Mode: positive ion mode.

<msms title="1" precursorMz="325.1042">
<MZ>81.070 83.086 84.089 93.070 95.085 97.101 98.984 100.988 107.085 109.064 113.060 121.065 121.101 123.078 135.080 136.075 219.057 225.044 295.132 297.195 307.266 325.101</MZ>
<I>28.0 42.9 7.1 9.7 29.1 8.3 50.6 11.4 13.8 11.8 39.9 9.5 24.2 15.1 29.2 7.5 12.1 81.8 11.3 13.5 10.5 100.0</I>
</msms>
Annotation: Best ion formula, uncertain: C17H18NaO5+. This scan alone may not settle the call. (p = 0.80). Retention 4.0 min.
Ranked candidates for C17H18O5 [M+Na]+: 2',4'-Dihydroxy-4,6'-dimethoxydihydrochalcone, COc1ccc(CCC(=O)c2c(O)cc(O)cc2OC)cc1 0.16; 4,4'-Dihydroxy-2,6-dimethoxydihydrochalcone, COc1cc(O)cc(OC)c1CCC(=O)c1ccc(O)cc1 0.05; Dihydroflavokawain C, COc1cc(O)c(C(=O)CCc2ccc(O)cc2)c(OC)c1 0.04; COc1cc(O)c(CCC(=O)c2ccc(O)cc2)c(OC)c1 0.03; other 0.72
Assigned peaks: 81.070 C6H9+; 83.086 C6H11+; 93.070 C7H9+; 95.085 C7H11+; 97.101 C7H13+; 107.085 C8H11+; 109.064 C7H9O+; 113.060 C6H9O2+; 121.065 C8H9O+; 121.101 C9H13+; 123.078 C6H12NaO+; 135.080 C9H11O+

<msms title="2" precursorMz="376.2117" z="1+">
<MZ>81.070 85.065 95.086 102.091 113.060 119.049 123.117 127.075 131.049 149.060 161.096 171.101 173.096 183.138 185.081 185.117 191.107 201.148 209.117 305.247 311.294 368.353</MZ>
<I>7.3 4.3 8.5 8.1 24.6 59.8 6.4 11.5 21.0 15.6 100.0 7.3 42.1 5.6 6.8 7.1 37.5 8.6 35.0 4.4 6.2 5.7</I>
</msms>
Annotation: Tentatively Bisphenol A (2,3-dihydroxypropyl) glycidyl ether, CC(C)(c1ccc(OCC(O)CO)cc1)c1ccc(OCC2CO2)cc1 (C21H26O5, [M+NH4]+). Likely class: Benzene and substituted derivatives. (p = 0.63). Retention 4.0 min.
Ranked candidates for C21H26O5 [M+NH4]+: Bisphenol A (2,3-dihydroxypropyl) glycidyl ether, CC(C)(c1ccc(OCC(O)CO)cc1)c1ccc(OCC2CO2)cc1 0.63; other 0.37
Assigned peaks: 81.070 C6H9+; 85.065 C5H9O+; 95.086 C7H11+; 113.060 C6H9O2+; 119.049 C8H7O+; 123.117 C9H15+; 127.075 C7H11O2+; 131.049 C9H7O+; 149.060 C9H9O2+; 161.096 C11H13O+; 171.101 C9H15O3+; 173.096 C12H13O+; 183.138 C11H19O2+; 185.081 C9H13O4+; 185.117 C10H17O3+; 191.107 C12H15O2+; 201.148 C11H21O3+; 209.117 C12H17O3+

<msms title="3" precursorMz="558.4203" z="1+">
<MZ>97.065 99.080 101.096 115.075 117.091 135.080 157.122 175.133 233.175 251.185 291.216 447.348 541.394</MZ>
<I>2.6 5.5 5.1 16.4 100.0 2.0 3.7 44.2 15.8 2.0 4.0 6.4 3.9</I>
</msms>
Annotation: Tentatively PPG (9), CC(O)COC(C)COC(C)COC(C)COC(C)COC(C)COC(C)COC(C)COC(C)CO (C27H56O10, [M+NH4]+). (p = 0.67). Retention 4.0 min.
Ranked candidates for C27H56O10 [M+NH4]+: PPG (9), CC(O)COC(C)COC(C)COC(C)COC(C)COC(C)COC(C)COC(C)COC(C)CO 0.67; other 0.33
Assigned peaks: 99.080 C6H11O+; 101.096 C6H13O+; 115.075 C6H11O2+; 117.091 C6H13O2+; 175.133 C9H19O3+; 233.175 C12H25O4+

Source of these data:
Sample origin: Homo sapiens
MS platform: Q Exactive
Preparation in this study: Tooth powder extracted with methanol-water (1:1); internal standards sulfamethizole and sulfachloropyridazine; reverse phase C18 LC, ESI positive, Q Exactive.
Clinical group: no disease reported
Extract: methanol-water (1:1)
Method: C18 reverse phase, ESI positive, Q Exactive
Material: tooth powder
Title: phase2 1000 teeth
